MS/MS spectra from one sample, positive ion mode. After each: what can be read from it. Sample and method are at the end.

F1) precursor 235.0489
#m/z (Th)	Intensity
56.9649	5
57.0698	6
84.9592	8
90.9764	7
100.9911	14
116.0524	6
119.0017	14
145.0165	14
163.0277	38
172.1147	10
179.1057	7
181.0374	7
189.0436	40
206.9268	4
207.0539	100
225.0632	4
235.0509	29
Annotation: Likely metal adduct ion. (p = 0.90). Retention time: 13.3 min.

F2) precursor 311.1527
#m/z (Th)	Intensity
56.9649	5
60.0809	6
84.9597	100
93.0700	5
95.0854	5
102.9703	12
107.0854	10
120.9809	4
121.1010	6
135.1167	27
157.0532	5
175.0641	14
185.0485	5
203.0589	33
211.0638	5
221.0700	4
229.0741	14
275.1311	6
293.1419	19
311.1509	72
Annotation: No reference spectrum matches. No formula scored well. Precursor loses H2O to 293.1419. Retention time: 13.3 min.

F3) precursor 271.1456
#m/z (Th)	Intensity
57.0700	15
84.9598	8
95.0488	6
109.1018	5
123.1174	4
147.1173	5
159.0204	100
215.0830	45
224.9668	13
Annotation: C14H24O3P+; most likely C14H23O3P as [M+H]+. No structure assigned. (p = 0.85). Retention time: 13.3 min.
Fragment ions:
m/z 57.0700 C4H9+
m/z 109.1018 C8H13+
m/z 123.1174 C9H15+
m/z 147.1173 C11H15+
m/z 159.0204 C6H8O3P+
m/z 215.0830 C10H16O3P+
Possible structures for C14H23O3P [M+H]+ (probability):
(2,4-ditert-butylphenyl) dihydrogen phosphite, CC(C)(C)c1ccc(OP(O)O)c(C(C)(C)C)c1: 36%
something else: 64%

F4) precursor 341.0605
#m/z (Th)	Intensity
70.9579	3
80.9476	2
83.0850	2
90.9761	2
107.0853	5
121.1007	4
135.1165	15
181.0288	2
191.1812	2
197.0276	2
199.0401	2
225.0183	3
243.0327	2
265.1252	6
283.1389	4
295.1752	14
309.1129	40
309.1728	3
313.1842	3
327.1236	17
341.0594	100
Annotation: Ion formula C20H14NaO2S+; adduct and structure open. This ion alone may not settle the call. Retention time: 13.3 min.

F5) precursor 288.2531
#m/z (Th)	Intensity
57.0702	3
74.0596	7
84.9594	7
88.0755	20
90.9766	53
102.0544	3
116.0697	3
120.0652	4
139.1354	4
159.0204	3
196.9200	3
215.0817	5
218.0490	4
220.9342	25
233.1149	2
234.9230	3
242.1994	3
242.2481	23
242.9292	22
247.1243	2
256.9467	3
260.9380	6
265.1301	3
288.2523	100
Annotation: C16H34NO3+; most likely C16H33NO3 as [M+H]+. No structure assigned. Retention time: 13.3 min.

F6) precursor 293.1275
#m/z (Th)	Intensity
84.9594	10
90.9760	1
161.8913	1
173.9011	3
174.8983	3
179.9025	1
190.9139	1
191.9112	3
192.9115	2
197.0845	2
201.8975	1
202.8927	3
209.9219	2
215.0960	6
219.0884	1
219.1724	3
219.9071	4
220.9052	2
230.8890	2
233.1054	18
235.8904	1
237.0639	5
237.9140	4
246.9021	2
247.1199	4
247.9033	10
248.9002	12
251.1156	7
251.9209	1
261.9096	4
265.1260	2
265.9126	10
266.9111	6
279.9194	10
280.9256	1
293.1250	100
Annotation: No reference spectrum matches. No formula scored well. Precursor loses C2H2O to 251.1156, C4H8 to 237.0639, C2H4O2 to 233.1054. Retention time: 13.3 min.

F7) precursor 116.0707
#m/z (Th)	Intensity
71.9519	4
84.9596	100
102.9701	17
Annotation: Ion formula C5H10NO2+; adduct and structure open. Some main peaks are unassigned, so the spectrum may be mixed. Retention time: 13.3 min.

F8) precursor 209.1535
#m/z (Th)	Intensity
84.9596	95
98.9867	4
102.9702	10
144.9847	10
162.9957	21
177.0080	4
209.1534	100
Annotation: Best ion formula, uncertain: C13H21O2+. The call may need more than this one scan. Some main peaks are unassigned, so the spectrum may be mixed. Retention time: 13.3 min.

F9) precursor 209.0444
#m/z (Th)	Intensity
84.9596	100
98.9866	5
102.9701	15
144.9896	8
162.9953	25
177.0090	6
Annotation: Likely calcium adduct ion: CaC5H12N3O2Na+. (p = 0.66). Retention time: 13.3 min.

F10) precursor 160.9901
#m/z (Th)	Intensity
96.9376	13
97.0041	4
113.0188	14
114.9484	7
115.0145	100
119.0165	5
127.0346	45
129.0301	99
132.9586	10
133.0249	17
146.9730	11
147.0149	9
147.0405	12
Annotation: Likely magnesium adduct ion: MgC7H5OS+. (p = 0.63). Retention time: 13.3 min.

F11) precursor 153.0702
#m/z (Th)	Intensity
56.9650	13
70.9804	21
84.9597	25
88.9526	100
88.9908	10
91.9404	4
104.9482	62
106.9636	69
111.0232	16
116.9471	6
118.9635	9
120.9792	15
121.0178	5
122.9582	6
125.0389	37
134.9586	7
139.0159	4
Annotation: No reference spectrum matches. No formula scored well. Precursor loses C2H4 to 125.0389, C3H6 to 111.0232. Retention time: 13.3 min.

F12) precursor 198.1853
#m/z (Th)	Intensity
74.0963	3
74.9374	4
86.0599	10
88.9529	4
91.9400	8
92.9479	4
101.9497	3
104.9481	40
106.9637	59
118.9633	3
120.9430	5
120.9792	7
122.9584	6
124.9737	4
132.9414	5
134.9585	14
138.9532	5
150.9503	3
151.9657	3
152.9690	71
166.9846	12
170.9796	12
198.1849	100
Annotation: Likely inorganic or metal-containing ion. (p = 0.80). Retention time: 13.3 min.

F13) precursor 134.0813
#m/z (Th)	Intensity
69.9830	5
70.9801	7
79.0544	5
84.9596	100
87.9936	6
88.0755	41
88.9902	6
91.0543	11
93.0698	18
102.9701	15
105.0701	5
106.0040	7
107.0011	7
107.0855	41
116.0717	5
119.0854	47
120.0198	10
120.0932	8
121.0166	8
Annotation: C5H12NO3+; most likely C5H11NO3 as [M+H]+. No structure assigned. Some main peaks are unassigned, so the spectrum may be mixed. Retention time: 13.4 min.

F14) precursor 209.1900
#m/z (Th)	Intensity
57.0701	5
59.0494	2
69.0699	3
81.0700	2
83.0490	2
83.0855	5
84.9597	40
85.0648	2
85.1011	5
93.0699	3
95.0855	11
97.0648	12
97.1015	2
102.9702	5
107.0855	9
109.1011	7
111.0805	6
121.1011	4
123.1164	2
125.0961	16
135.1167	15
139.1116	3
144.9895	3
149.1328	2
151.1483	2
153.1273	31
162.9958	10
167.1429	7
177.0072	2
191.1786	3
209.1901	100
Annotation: Ion formula C14H25O+; adduct and structure open. (p = 0.97). Retention time: 13.3 min.
Fragment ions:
m/z 57.0701 C4H9+
m/z 59.0494 C3H7O+
m/z 69.0699 C5H9+
m/z 81.0700 C6H9+
m/z 83.0490 C5H7O+
m/z 83.0855 C6H11+
m/z 85.0648 C5H9O+
m/z 85.1011 C6H13+
m/z 93.0699 C7H9+
m/z 95.0855 C7H11+
m/z 97.0648 C6H9O+
m/z 97.1015 C7H13+
m/z 107.0855 C8H11+
m/z 109.1011 C8H13+
m/z 111.0805 C7H11O+
m/z 121.1011 C9H13+
m/z 123.1164 C9H15+
m/z 125.0961 C8H13O+
m/z 135.1167 C10H15+
m/z 139.1116 C9H15O+
m/z 149.1328 C11H17+
m/z 151.1483 C11H19+
m/z 153.1273 C10H17O+
m/z 167.1429 C11H19O+
m/z 191.1786 C14H23+
m/z 209.1901 precursor
Possible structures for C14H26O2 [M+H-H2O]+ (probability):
2,4,7,9-Tetramethyl-5-decyne-4,7-diol, CC(C)CC(C)(O)C#CC(C)(O)CC(C)C: 30%
something else: 70%

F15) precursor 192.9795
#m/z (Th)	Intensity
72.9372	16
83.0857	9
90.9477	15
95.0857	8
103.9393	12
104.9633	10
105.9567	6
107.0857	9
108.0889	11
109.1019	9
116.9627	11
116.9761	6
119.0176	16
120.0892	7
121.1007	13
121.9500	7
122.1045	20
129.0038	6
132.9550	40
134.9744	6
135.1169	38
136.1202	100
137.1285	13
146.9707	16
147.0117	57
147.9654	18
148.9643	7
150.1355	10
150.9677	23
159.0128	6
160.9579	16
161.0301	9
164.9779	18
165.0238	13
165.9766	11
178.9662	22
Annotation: Likely inorganic or metal-containing ion. This scan alone may not settle the call. (p = 0.78). Retention time: 13.3 min.

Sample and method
Organism: Mus musculus
MS platform: Q Exactive HF
This injection: material: pancreatic islets
Dataset: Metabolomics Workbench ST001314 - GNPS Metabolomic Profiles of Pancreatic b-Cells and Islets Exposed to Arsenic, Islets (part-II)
